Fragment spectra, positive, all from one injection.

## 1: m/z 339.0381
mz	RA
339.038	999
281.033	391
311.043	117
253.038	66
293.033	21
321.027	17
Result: Likely metal adduct ion. RT = 2.2 min

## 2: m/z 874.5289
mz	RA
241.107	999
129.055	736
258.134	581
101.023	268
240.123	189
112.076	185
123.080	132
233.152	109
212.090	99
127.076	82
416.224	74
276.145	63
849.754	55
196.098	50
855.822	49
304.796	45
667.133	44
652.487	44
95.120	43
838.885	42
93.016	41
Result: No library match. No formula scored well. Low-mass fragments fit 129.055 C6H9O3+, 127.076 C7H11O2+, 112.076 C6H10NO+, 101.023 C4H5O3+. RT = 4.0 min

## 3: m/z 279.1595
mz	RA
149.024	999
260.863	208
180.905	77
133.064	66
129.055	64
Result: C16H23O4+; most likely C16H22O4 as [M+H]+. No structure assigned. RT = 3.8 min.
Annotated peaks: 129.055 = C6H9O3+; 133.064 = C9H9O+; 149.024 = C8H5O3+
Ranked candidates for C16H22O4 [M+H]+: Dibutyl phthalate, CCCCOC(=O)c1ccccc1C(=O)OCCCC: 30%; MEHP, CCCCC(CC)COC(=O)c1ccccc1C(=O)O: 11%; Diisobutyl phthalate, CC(C)COC(=O)c1ccccc1C(=O)OCC(C)C: 10%; Octyl hydrogen phthalate, CCCCCCCCOC(=O)c1ccccc1C(=O)O: 6%; not listed: 43%

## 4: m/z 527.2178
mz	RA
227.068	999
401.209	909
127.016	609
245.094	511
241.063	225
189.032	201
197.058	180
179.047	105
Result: C22H41O10P2+; most likely C22H40O10P2 as [M+H]+. No structure assigned. RT = 4.1 min.
Annotated peaks: 127.016 = C2H8O4P+; 179.047 = C6H12O4P+; 189.032 = C7H10O4P+; 197.058 = C6H14O5P+; 227.068 = C7H16O6P+; 241.063 = C11H14O4P+; 245.094 = C11H18O4P+; 401.209 = C20H34O6P+
Ranked candidates for C22H40O10P2 [M+H]+: COP(=O)(OC)OCC(CO)(CO)COP(=O)(OC)Oc1ccc(C(C)(C)C)cc1C(C)(C)C (in silico): 14%; not listed: 86%

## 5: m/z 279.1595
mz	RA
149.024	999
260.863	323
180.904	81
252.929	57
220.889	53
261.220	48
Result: C16H23O4+; most likely C16H22O4 as [M+H]+. No structure assigned. Class: Benzene and substituted derivatives. This scan alone may not settle the call. RT = 3.3 min.
Annotated peaks: 149.024 = C8H5O3+
Ranked candidates for C16H22O4 [M+H]+: Dibutyl phthalate, CCCCOC(=O)c1ccccc1C(=O)OCCCC: 25%; Diisobutyl phthalate, CC(C)COC(=O)c1ccccc1C(=O)OCC(C)C: 6%; Octyl hydrogen phthalate, CCCCCCCCOC(=O)c1ccccc1C(=O)O: 6%; not listed: 63%

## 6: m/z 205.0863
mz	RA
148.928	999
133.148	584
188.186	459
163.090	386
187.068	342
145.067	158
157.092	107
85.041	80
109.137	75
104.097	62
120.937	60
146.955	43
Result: Tentative composition C12H13O3+. This scan alone may not settle the call. Some main peaks are unassigned, so the spectrum may be mixed. RT = 3.3 min

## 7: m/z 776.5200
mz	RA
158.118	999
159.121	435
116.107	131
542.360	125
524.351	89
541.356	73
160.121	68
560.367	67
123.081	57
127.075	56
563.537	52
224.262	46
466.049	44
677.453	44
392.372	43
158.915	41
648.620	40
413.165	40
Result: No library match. No formula scored well. Low-mass fragments fit 158.118 C8H16NO2+, 127.075 C7H11O2+, 123.081 C8H11O+, 116.107 C6H14NO+. RT = 3.7 min

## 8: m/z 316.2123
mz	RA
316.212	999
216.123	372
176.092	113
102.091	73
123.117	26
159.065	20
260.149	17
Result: [M+H]+ of C16H29NO5; best candidate, uncertain: COC(=O)CCC(=O)OCCN1C(C)(C)CC(O)CC1(C)C. RT = 3.1 min.
Annotated peaks: 102.091 = C5H12NO+; 123.117 = C9H15+; 159.065 = C7H11O4+; 176.092 = C7H14NO4+; 216.123 = C10H18NO4+; 260.149 = C12H22NO5+ loss of C4H8; 316.212 = C16H30NO5+ (precursor)
Ranked candidates for C16H29NO5 [M+H]+: COC(=O)CCC(=O)OCCN1C(C)(C)CC(O)CC1(C)C: 65%; C=C(CC(=O)OC)OOCCN1C(C)(C)CC(O)CC1(C)C: 6%; COC(=O)CCC(=O)OCCN1C(C)(C)CCC(O)C1(C)C: 3%; not listed: 26%

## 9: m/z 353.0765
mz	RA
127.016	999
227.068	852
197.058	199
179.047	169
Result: C9H23O10P2+; most likely C9H22O10P2 as [M+H]+. No structure assigned. RT = 2.6 min.
Annotated peaks: 127.016 = C2H8O4P+; 179.047 = C6H12O4P+; 197.058 = C6H14O5P+; 227.068 = C7H16O6P+
Ranked candidates for C9H22O10P2 [M+H]+: COP(=O)(OC)OCC(CO)(CO)COP(=O)(OC)OC (in silico): 18%; not listed: 82%

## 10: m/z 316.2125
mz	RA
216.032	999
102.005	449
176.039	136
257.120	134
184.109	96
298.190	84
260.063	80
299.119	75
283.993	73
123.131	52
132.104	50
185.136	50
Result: The ion is C16H30NO5+. This scan alone may not settle the call. Some main peaks are unassigned, so the spectrum may be mixed. RT = 3.0 min

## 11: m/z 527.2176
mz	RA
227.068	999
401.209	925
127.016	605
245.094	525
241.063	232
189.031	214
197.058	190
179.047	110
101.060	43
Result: C22H41O10P2+; most likely C22H40O10P2 as [M+H]+. No structure assigned. RT = 3.9 min.
Annotated peaks: 101.060 = C5H9O2+; 127.016 = C2H8O4P+; 179.047 = C6H12O4P+; 189.031 = C7H10O4P+; 197.058 = C6H14O5P+; 227.068 = C7H16O6P+; 241.063 = C11H14O4P+; 245.094 = C11H18O4P+; 401.209 = C20H34O6P+
Ranked candidates for C22H40O10P2 [M+H]+: COP(=O)(OC)OCC(CO)(CO)COP(=O)(OC)Oc1ccc(C(C)(C)C)cc1C(C)(C)C (in silico): 14%; not listed: 86%

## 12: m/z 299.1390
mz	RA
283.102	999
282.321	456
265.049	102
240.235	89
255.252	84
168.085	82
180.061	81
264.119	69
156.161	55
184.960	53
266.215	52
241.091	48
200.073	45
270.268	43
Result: Tentative composition C17H19N2O3+. This scan alone may not settle the call. Some main peaks are unassigned, so the spectrum may be mixed. RT = 3.3 min

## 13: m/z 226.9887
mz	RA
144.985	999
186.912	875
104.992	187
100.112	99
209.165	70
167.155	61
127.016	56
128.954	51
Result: Reads as salt cluster ion (C4H7O5Na4+). This scan alone may not settle the call. RT = 2.8 min

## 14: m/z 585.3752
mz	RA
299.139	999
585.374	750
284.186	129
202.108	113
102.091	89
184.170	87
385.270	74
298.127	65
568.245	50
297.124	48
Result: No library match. Ranked ion formulas (unconfirmed): C30H53N2O9+ 0.24. Low-mass fragments fit 102.091 C5H12NO+. RT = 2.5 min

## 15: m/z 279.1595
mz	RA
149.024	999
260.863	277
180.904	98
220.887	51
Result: C16H23O4+; most likely C16H22O4 as [M+H]+. No structure assigned. RT = 3.2 min.
Annotated peaks: 149.024 = C8H5O3+
Ranked candidates for C16H22O4 [M+H]+: Dibutyl phthalate, CCCCOC(=O)c1ccccc1C(=O)OCCCC: 30%; MEHP, CCCCC(CC)COC(=O)c1ccccc1C(=O)O: 11%; Diisobutyl phthalate, CC(C)COC(=O)c1ccccc1C(=O)OCC(C)C: 10%; Octyl hydrogen phthalate, CCCCCCCCOC(=O)c1ccccc1C(=O)O: 6%; not listed: 43%

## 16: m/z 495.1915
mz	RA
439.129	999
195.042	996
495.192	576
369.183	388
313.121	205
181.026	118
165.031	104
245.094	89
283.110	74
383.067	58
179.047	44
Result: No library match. Ranked ion formulas (unconfirmed): C21H37O9P2+ 0.44. Precursor loses C4H8 to 439.129. RT = 4.0 min

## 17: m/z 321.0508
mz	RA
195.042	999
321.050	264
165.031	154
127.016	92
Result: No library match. Ranked ion formulas (unconfirmed): C8H19O9P2+ 0.18. RT = 2.7 min

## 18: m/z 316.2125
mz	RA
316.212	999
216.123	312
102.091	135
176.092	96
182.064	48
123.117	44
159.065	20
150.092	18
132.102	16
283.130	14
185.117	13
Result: [M+H]+ of C16H29NO5; best candidate, uncertain: COC(=O)CCC(=O)OCCN1C(C)(C)CC(O)CC1(C)C. RT = 3.0 min.
Annotated peaks: 102.091 = C5H12NO+; 123.117 = C9H15+; 132.102 = C6H14NO2+; 150.092 = C9H12NO+; 159.065 = C7H11O4+; 176.092 = C7H14NO4+; 185.117 = C10H17O3+; 216.123 = C10H18NO4+; 316.212 = C16H30NO5+ (precursor)
Ranked candidates for C16H29NO5 [M+H]+: COC(=O)CCC(=O)OCCN1C(C)(C)CC(O)CC1(C)C: 61%; C=C(CC(=O)OC)OOCCN1C(C)(C)CC(O)CC1(C)C: 6%; COC(=O)CCC(=O)OCCN1C(C)(C)CCC(O)C1(C)C: 3%; not listed: 30%

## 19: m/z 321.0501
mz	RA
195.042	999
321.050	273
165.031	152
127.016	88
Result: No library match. Ranked ion formulas (unconfirmed): C8H19O9P2+ 0.78; C14H15ClNaO5+ 0.14. The first would be C8H18O9P2 as [M+H]+. Under C8H19O9P2+: fragments: 195.042 C6H12O5P+, 165.031 C5H10O4P+, 127.016 C2H8O4P+. RT = 2.5 min

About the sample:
Sample origin: Homo sapiens
Acquired on: LTQ Velos ETD
Sample: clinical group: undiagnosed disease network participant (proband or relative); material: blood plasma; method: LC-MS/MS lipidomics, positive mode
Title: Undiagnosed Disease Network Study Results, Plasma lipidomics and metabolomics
